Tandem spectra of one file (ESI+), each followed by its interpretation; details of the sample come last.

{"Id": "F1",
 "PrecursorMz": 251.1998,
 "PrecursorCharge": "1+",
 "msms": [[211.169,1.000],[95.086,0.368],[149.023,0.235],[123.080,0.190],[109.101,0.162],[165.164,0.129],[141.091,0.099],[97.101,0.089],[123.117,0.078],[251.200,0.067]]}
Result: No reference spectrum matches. No confident formula. Fragments with one fitting formula: 165.164 C12H21+, 123.117 C9H15+, 109.101 C8H13+, 97.101 C7H13+, 95.086 C7H11+. Retention time: 604 s.

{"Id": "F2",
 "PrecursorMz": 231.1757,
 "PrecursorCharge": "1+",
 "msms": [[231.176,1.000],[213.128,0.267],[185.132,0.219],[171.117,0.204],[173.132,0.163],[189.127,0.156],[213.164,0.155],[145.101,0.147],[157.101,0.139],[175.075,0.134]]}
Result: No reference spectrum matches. No confident formula. Fragments with one fitting formula: 157.101 C12H13+. Retention time: 595 s.

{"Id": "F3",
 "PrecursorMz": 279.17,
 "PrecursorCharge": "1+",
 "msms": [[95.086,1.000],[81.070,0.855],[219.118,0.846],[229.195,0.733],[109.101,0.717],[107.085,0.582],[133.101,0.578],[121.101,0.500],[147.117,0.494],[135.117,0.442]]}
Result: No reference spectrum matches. No confident formula. Fragments with one fitting formula: 147.117 C11H15+, 135.117 C10H15+, 133.101 C10H13+, 121.101 C9H13+, 109.101 C8H13+, 107.085 C8H11+, 95.086 C7H11+, 81.070 C6H9+. Retention time: 599 s.

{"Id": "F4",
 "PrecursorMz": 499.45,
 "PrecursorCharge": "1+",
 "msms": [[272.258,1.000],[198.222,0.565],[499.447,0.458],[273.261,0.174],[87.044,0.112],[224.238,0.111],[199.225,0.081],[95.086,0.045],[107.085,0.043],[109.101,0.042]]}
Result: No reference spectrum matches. No confident formula. Fragments with one fitting formula: 87.044 C4H7O2+. Retention time: 597 s.

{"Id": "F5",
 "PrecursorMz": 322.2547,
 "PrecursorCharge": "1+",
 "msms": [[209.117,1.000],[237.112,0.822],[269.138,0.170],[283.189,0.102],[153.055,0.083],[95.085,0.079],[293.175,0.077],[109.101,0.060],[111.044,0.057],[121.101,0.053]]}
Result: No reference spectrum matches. No confident formula. Fragments with one fitting formula: 121.101 C9H13+, 109.101 C8H13+, 95.085 C7H11+. Retention time: 603 s.

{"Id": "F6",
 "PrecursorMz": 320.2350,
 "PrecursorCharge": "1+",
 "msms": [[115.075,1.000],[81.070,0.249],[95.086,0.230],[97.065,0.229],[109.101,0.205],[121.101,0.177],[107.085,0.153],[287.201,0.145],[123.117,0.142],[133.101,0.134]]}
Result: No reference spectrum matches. No confident formula. Fragments with one fitting formula: 133.101 C10H13+, 123.117 C9H15+, 121.101 C9H13+, 109.101 C8H13+, 107.085 C8H11+, 95.086 C7H11+, 81.070 C6H9+. Retention time: 598 s.

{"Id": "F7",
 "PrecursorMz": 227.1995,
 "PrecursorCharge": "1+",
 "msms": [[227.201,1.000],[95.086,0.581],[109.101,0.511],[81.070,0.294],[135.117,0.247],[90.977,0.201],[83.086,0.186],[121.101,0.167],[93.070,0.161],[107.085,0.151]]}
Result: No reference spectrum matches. No confident formula. Fragments with one fitting formula: 109.101 C8H13+, 95.086 C7H11+, 83.086 C6H11+, 81.070 C6H9+. Retention time: 597 s.

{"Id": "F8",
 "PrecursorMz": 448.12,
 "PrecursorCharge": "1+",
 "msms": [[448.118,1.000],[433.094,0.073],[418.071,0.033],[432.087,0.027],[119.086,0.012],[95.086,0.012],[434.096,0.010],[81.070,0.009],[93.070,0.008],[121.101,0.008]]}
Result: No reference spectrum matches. No confident formula. Fragments with one fitting formula: 121.101 C9H13+, 119.086 C9H11+, 95.086 C7H11+, 93.070 C7H9+, 81.070 C6H9+. Retention time: 597 s.

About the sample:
Source given for the study: environmental samples
Acquired on: Q Exactive
Study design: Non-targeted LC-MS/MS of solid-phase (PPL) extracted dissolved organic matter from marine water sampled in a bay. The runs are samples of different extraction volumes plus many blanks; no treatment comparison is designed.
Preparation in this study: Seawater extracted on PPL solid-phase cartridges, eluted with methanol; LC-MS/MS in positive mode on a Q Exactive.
Method: positive mode
Extract: PPL solid-phase extraction
Material: seawater dissolved organic matter
Dataset: Marine DOM Hawaii K-Bay Survey
